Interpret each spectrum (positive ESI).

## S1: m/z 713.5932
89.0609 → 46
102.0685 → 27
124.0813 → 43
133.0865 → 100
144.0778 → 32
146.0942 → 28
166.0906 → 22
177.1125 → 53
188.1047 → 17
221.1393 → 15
Best ion formula, uncertain: C42H81O8+. Elutes at 4.9 min.

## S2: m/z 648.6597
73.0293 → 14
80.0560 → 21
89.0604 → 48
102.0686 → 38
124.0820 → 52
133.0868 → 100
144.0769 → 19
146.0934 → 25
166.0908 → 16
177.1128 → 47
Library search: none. No confident formula. Fragments with one fitting formula: 144.0769 C5H10N3O2+, 133.0868 C6H13O3+, 89.0604 C4H9O2+. Commonly read as 133.0868 (polyethylene glycol unit), 89.0604 (polyethylene glycol unit), though other structures fit. Elutes at 5.0 min.

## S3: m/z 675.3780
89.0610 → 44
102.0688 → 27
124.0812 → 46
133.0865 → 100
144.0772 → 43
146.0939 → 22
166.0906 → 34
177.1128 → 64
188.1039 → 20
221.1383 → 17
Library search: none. No confident formula. Fragments with one fitting formula: 144.0772 C5H10N3O2+, 133.0865 C6H13O3+. Commonly read as 133.0865 (polyethylene glycol unit), though other structures fit. Elutes at 4.9 min.

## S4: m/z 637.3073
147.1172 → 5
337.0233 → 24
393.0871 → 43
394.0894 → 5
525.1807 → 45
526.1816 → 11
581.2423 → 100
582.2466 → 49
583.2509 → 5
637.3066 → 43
Best ion formula, uncertain: C33H51O8P2+. Elutes at 7.9 min.
Chance of each structure for C33H50O8P2 [M+H]+: CC(C)(C)c1ccc(OP2(=O)OCC3(CO2)COP(=O)(Oc2ccc(C(C)(C)C)cc2C(C)(C)C)OC3)c(C(C)(C)C)c1, p=47%; other, p=53%

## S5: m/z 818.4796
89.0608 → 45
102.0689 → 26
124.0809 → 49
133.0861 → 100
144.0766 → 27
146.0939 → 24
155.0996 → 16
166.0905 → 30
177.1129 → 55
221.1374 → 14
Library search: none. No confident formula. Fragments with one fitting formula: 144.0766 C5H10N3O2+, 89.0608 C4H9O2+. Commonly read as 89.0608 (polyethylene glycol unit), though other structures fit. Elutes at 4.9 min.

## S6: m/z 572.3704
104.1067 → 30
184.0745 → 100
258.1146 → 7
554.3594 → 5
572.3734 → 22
Tentatively the lipid LPC 22:4 (C30H54NO7P, [M+H]+). Elutes at 6.5 min.

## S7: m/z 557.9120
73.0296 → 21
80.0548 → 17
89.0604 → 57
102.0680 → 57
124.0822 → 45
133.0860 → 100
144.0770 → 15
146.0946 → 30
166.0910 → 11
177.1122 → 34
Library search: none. No confident formula. Fragments with one fitting formula: 144.0770 C5H10N3O2+, 89.0604 C4H9O2+. Commonly read as 89.0604 (polyethylene glycol unit), though other structures fit. Elutes at 4.9 min.

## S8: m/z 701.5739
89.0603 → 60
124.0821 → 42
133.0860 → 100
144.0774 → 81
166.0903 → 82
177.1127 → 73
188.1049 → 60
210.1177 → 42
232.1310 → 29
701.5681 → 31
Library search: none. No confident formula. Fragments with one fitting formula: 144.0774 C5H10N3O2+, 89.0603 C4H9O2+. Commonly read as 89.0603 (polyethylene glycol unit), though other structures fit. Elutes at 4.9 min.

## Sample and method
Species: Homo sapiens
Mass spectrometer: impact
Clinical group: inflammatory bowel disease
Material: intestinal biopsy
Tags: IBD, Biopsy, GNPS, metabolomics
